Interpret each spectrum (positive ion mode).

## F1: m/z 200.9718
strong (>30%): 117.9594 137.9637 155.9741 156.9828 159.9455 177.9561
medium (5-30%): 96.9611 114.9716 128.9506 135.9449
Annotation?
Likely inorganic or metal-containing ion. Estimated probability 0.80. It comes off at 14.2 min.

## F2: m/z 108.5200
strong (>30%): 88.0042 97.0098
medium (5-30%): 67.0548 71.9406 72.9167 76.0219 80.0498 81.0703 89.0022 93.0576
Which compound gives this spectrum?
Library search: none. No confident formula. It comes off at 14.2 min.

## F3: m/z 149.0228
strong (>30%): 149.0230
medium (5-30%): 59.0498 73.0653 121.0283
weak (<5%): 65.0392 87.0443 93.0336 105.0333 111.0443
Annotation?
Composition C8H5O3+; not identified further. It comes off at 14.1 min.

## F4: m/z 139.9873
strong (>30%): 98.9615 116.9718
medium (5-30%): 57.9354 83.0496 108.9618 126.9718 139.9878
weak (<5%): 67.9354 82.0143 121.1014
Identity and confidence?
Likely inorganic or metal-containing ion. Estimated probability 0.80. It comes off at 14.2 min.

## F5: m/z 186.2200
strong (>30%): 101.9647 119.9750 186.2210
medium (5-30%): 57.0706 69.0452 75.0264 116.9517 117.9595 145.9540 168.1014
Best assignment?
Tentative composition C12H28N+. Some main peaks are unassigned, so the spectrum may be mixed. It comes off at 14.1 min.

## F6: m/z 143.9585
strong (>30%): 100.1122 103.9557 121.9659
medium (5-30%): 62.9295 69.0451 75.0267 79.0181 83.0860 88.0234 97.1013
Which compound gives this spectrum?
Likely inorganic or metal-containing ion. This scan alone may not settle the call. Estimated probability 0.78. It comes off at 14.1 min.

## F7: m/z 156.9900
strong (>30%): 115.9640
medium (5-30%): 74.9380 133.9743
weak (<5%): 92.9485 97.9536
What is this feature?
Likely inorganic or metal-containing ion. Estimated probability 0.80. It comes off at 14.2 min.

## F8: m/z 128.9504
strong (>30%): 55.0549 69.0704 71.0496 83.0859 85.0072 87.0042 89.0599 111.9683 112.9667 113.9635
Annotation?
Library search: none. No confident formula. It comes off at 14.2 min.

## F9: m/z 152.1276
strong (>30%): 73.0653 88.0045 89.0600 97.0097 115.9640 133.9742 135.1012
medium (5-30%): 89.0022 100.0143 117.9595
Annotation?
Tentatively 2-(2-Ethoxyethoxy)ethanol, CCOCCOCCO (C6H14O3, [M+NH4]+). Some main peaks are unassigned, so the spectrum may be mixed. It comes off at 14.2 min.

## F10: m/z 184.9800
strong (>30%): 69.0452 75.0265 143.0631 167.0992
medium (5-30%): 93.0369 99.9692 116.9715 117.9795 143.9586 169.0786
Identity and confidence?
Likely inorganic or metal-containing ion. This scan alone may not settle the call. Estimated probability 0.78. It comes off at 14.1 min.

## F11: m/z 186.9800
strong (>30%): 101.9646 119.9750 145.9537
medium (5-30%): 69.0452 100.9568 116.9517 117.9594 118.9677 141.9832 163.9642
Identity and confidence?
Likely inorganic or metal-containing ion. Estimated probability 0.80. It comes off at 14.2 min.

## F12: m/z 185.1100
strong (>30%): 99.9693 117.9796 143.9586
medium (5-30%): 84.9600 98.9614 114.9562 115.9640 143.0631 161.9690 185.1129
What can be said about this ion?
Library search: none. No confident formula. Precursor loses C3H6 to 143.0631. It comes off at 14.2 min.

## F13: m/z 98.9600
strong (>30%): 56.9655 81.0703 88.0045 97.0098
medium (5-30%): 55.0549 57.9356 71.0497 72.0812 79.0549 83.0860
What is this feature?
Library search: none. No confident formula. It comes off at 14.2 min.

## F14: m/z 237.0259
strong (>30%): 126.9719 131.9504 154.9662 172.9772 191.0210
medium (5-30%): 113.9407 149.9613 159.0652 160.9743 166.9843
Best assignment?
Likely inorganic or metal-containing ion. Estimated probability 0.80. It comes off at 14.2 min.

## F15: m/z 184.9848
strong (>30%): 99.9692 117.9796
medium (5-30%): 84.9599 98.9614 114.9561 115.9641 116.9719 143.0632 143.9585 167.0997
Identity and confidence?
Likely inorganic or metal-containing ion. Estimated probability 0.80. It comes off at 14.2 min.

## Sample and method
Listed for the study as a whole: Bacteria, Fungi
MS platform: Q Exactive Plus
Setting: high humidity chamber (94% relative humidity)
Material: building material coupon swab
Project: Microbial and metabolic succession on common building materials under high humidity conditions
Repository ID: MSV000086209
